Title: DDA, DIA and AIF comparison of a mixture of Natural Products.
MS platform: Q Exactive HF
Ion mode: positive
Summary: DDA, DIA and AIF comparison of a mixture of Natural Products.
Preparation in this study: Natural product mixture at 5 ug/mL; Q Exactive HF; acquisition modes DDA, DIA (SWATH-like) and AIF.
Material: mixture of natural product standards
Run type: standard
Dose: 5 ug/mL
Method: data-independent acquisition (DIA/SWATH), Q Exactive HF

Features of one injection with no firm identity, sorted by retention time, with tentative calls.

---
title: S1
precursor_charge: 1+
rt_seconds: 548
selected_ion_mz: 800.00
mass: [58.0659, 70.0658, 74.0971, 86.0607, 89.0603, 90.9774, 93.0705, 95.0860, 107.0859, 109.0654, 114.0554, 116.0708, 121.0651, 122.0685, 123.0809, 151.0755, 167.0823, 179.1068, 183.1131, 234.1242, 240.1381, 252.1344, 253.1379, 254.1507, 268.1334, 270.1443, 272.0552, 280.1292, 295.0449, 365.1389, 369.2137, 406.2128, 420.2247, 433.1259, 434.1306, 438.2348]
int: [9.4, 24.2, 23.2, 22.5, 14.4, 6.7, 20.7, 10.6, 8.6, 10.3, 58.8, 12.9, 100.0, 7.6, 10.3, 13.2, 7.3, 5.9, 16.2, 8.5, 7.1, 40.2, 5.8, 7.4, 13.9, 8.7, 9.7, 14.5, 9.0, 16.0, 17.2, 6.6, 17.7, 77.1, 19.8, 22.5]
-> Low-mass fragments fit 167.0823 C8H11N2O2+, 123.0809 C8H11O+, 121.0651 C8H9O+, 116.0708 C5H10NO2+, 114.0554 C5H8NO2+, 109.0654 C7H9O+, 107.0859 C8H11+, 95.0860 C7H11+, 93.0705 C7H9+, 89.0603 C4H9O2+, 86.0607 C4H8NO+, 74.0971 C4H12N+, 70.0658 C4H8N+. Often a marker: 70.0658 (proline immonium); isomers are possible.

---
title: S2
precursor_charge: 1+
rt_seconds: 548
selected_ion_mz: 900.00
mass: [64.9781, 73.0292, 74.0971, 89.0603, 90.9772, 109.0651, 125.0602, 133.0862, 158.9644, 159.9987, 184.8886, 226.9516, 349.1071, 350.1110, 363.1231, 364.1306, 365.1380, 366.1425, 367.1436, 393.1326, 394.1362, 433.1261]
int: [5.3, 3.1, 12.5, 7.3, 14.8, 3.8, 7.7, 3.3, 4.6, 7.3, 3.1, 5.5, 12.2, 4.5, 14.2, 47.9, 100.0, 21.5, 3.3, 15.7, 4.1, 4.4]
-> Low-mass fragments fit 125.0602 C7H9O2+, 89.0603 C4H9O2+, 74.0971 C4H12N+.

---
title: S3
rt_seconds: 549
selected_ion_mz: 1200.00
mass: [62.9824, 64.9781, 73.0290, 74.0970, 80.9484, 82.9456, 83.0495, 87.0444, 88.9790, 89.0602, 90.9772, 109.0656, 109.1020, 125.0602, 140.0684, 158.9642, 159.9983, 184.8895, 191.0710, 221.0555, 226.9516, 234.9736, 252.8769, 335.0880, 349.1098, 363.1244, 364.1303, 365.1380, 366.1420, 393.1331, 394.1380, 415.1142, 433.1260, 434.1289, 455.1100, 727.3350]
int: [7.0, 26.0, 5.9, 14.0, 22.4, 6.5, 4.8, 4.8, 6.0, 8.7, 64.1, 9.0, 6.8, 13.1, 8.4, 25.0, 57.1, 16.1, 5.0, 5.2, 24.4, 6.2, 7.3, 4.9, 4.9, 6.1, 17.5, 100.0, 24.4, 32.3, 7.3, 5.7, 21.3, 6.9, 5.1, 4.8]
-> Low-mass fragments fit 125.0602 C7H9O2+, 89.0602 C4H9O2+, 74.0970 C4H12N+, 73.0290 C3H5O2+.

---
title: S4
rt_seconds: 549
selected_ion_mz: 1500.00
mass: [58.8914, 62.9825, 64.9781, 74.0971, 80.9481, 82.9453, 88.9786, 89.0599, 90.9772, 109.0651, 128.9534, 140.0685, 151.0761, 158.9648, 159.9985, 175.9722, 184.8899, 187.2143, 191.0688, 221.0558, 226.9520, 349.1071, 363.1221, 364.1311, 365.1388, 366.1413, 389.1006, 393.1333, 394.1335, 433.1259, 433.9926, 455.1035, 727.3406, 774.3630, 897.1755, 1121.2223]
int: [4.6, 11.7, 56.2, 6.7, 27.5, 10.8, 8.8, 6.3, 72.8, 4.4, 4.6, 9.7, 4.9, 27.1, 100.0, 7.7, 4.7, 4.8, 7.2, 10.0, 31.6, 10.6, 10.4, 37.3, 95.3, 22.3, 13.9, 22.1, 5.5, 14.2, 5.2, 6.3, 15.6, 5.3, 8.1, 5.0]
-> Low-mass fragments fit 89.0599 C4H9O2+, 74.0971 C4H12N+.

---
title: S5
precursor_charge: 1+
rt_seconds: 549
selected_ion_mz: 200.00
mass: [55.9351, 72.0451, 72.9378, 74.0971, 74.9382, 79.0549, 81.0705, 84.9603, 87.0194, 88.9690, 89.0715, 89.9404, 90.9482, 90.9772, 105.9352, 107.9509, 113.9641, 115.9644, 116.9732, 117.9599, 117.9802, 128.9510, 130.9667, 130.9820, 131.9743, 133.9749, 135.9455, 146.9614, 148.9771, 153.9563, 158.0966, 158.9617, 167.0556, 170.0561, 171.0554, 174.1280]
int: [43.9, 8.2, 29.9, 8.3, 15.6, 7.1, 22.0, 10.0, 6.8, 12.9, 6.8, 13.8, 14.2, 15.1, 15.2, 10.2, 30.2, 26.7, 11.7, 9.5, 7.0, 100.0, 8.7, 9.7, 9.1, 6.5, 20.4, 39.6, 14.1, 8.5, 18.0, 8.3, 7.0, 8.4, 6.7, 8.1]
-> Reads as inorganic or metal-containing ion. Estimated probability 0.80.

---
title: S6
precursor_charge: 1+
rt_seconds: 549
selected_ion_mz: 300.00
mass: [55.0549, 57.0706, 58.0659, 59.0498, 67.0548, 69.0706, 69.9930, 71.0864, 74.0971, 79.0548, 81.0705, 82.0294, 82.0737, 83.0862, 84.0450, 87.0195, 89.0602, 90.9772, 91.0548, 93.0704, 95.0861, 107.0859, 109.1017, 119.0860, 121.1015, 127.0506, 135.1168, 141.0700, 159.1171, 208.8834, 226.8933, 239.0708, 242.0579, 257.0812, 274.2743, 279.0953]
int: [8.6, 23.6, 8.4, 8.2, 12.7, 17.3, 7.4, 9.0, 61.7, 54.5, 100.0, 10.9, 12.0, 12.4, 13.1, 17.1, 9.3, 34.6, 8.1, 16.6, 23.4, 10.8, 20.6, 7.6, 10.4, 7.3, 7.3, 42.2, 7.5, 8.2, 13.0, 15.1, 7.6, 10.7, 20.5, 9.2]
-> Low-mass fragments fit 95.0861 C7H11+, 93.0704 C7H9+, 91.0548 C7H7+, 89.0602 C4H9O2+, 84.0450 C4H6NO+, 83.0862 C6H11+, 82.0294 C4H4NO+, 81.0705 C6H9+, 79.0548 C6H7+, 74.0971 C4H12N+, 67.0548 C5H7+.

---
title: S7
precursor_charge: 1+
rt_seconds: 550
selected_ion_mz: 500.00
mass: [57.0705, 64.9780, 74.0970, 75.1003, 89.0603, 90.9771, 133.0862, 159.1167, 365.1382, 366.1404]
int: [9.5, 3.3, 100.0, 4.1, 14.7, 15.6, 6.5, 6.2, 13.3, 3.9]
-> Low-mass fragments fit 159.1167 C12H15+, 133.0862 C6H13O3+, 89.0603 C4H9O2+, 74.0970 C4H12N+.

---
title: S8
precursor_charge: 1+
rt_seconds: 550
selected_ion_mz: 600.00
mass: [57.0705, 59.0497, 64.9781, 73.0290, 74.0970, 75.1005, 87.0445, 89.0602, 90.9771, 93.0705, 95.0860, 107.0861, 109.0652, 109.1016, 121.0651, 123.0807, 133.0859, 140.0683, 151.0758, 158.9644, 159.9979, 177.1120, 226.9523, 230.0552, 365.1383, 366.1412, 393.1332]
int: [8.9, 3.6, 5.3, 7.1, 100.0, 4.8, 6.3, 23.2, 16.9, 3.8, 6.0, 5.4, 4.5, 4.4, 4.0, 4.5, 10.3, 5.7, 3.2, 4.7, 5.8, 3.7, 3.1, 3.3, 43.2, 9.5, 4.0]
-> Low-mass fragments fit 133.0859 C6H13O3+, 107.0861 C8H11+, 95.0860 C7H11+, 89.0602 C4H9O2+, 87.0445 C4H7O2+, 74.0970 C4H12N+, 73.0290 C3H5O2+, 57.0705 C4H9+. Often a marker: 89.0602 (polyethylene glycol unit); isomers are possible.

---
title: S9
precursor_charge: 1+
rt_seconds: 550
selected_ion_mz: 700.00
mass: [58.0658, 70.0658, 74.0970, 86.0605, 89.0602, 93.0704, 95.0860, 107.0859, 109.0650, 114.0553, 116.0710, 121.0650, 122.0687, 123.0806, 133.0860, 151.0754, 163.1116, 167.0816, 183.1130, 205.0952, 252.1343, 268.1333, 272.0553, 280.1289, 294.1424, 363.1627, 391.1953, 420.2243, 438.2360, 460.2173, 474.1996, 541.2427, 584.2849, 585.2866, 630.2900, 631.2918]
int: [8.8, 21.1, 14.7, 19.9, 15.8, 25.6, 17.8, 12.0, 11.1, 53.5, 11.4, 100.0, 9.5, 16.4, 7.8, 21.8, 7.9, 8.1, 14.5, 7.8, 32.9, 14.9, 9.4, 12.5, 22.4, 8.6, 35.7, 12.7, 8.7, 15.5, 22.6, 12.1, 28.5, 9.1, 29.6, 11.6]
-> Low-mass fragments fit 167.0816 C8H11N2O2+, 163.1116 C11H15O+, 133.0860 C6H13O3+, 123.0806 C8H11O+, 121.0650 C8H9O+, 116.0710 C5H10NO2+, 114.0553 C5H8NO2+, 109.0650 C7H9O+, 107.0859 C8H11+, 95.0860 C7H11+, 93.0704 C7H9+, 89.0602 C4H9O2+, 86.0605 C4H8NO+, 74.0970 C4H12N+, 70.0658 C4H8N+. Often a marker: 89.0602 (polyethylene glycol unit), 70.0658 (proline immonium); isomers are possible.

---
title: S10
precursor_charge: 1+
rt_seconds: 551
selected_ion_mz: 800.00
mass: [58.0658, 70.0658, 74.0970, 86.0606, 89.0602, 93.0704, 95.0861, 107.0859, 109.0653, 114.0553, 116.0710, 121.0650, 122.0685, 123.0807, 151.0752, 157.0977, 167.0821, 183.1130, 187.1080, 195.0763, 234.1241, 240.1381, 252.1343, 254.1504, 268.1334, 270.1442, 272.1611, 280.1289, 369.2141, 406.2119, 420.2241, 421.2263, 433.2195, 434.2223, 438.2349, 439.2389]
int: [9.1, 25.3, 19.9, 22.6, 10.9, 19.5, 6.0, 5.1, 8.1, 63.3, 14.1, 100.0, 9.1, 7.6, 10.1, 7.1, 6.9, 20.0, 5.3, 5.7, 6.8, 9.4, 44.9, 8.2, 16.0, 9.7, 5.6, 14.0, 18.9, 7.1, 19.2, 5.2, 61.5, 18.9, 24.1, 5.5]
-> Low-mass fragments fit 167.0821 C8H11N2O2+, 157.0977 C7H13N2O2+, 123.0807 C8H11O+, 121.0650 C8H9O+, 116.0710 C5H10NO2+, 114.0553 C5H8NO2+, 109.0653 C7H9O+, 107.0859 C8H11+, 95.0861 C7H11+, 93.0704 C7H9+, 89.0602 C4H9O2+, 86.0606 C4H8NO+, 74.0970 C4H12N+, 70.0658 C4H8N+. Often a marker: 70.0658 (proline immonium); isomers are possible.

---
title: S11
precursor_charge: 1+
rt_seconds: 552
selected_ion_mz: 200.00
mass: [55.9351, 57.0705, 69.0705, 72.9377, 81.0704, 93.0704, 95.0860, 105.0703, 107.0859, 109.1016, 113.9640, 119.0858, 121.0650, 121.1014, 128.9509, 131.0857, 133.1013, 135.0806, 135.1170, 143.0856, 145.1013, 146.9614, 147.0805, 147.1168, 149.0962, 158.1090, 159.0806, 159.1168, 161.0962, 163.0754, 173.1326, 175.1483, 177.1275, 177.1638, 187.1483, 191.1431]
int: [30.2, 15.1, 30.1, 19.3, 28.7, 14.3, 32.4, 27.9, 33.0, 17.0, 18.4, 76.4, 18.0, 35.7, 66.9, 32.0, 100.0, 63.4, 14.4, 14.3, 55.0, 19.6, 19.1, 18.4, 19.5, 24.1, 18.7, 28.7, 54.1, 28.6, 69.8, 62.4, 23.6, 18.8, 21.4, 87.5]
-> Reads as inorganic or metal-containing ion. A better scan would help confirm this. Estimated probability 0.78.

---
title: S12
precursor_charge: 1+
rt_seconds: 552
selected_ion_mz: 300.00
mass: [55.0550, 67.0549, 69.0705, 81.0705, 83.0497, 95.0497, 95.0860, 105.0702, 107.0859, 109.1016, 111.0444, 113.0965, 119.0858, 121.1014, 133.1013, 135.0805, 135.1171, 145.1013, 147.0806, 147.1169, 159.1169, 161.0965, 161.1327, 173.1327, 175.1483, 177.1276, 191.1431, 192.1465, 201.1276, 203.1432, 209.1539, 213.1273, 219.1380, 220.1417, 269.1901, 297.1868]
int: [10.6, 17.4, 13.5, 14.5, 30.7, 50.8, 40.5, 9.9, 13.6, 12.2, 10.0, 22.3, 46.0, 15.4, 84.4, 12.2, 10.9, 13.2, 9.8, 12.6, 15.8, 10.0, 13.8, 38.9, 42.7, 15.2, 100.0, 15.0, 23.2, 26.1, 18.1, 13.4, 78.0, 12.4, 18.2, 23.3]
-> Low-mass fragments fit 95.0860 C7H11+, 95.0497 C6H7O+, 83.0497 C5H7O+, 81.0705 C6H9+, 69.0705 C5H9+, 67.0549 C5H7+.

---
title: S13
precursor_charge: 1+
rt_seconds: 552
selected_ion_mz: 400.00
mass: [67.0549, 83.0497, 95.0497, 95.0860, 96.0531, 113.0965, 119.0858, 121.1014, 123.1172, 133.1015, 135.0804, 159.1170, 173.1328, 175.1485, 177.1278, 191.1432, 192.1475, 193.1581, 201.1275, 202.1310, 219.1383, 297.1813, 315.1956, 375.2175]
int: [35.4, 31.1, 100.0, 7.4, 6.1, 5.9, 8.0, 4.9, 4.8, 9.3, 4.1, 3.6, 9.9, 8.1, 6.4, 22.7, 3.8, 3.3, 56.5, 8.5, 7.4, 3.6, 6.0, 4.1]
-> Low-mass fragments fit 173.1328 C13H17+, 133.1015 C10H13+, 119.0858 C9H11+, 113.0965 C7H13O+, 95.0860 C7H11+, 95.0497 C6H7O+, 83.0497 C5H7O+.

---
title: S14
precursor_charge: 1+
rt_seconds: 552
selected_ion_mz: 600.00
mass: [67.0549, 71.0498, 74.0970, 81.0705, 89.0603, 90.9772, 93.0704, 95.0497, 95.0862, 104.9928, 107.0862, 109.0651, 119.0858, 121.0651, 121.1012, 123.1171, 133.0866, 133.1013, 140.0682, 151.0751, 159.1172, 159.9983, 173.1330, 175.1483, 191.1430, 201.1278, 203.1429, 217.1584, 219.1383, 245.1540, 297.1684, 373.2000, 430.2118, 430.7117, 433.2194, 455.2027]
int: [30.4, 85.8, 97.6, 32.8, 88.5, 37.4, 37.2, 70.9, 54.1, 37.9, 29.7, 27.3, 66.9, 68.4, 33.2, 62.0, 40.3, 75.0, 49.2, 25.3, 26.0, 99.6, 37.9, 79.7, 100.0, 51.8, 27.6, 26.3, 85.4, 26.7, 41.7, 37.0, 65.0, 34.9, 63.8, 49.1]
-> Low-mass fragments fit 173.1330 C13H17+, 159.1172 C12H15+, 133.1013 C10H13+, 133.0866 C6H13O3+, 123.1171 C9H15+, 121.1012 C9H13+, 121.0651 C8H9O+, 119.0858 C9H11+, 109.0651 C7H9O+, 107.0862 C8H11+, 95.0862 C7H11+, 95.0497 C6H7O+, 93.0704 C7H9+, 89.0603 C4H9O2+, 81.0705 C6H9+, 74.0970 C4H12N+, 71.0498 C4H7O+, 67.0549 C5H7+. Often a marker: 133.0866 (polyethylene glycol unit), 89.0603 (polyethylene glycol unit); isomers are possible.

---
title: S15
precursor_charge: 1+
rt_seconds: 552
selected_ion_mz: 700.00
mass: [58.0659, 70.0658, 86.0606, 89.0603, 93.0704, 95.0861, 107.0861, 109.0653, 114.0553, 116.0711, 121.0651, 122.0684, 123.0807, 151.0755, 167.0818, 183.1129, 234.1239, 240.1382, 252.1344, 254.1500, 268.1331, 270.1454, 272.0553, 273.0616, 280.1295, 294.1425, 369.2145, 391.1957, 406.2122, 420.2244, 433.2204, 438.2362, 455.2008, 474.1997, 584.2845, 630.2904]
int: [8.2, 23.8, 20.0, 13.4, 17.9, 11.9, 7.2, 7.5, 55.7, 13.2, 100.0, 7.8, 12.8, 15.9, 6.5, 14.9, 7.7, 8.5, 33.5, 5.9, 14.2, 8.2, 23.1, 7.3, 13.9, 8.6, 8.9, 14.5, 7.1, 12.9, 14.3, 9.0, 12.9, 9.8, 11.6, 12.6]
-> Low-mass fragments fit 167.0818 C8H11N2O2+, 123.0807 C8H11O+, 121.0651 C8H9O+, 116.0711 C5H10NO2+, 114.0553 C5H8NO2+, 109.0653 C7H9O+, 107.0861 C8H11+, 95.0861 C7H11+, 93.0704 C7H9+, 89.0603 C4H9O2+, 86.0606 C4H8NO+, 70.0658 C4H8N+. Often a marker: 70.0658 (proline immonium); isomers are possible.

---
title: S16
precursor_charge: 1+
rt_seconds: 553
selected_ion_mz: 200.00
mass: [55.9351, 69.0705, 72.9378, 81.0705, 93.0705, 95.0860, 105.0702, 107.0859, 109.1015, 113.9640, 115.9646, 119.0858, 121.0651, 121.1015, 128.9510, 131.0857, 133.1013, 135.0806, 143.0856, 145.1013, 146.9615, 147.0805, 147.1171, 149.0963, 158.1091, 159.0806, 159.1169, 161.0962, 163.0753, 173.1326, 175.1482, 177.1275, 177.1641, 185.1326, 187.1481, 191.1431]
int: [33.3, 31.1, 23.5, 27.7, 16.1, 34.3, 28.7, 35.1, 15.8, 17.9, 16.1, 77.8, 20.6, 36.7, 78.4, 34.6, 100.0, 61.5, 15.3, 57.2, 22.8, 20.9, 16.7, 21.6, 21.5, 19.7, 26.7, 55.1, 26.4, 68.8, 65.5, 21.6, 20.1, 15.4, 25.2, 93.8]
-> Reads as inorganic or metal-containing ion. A better scan would help confirm this. Estimated probability 0.78.
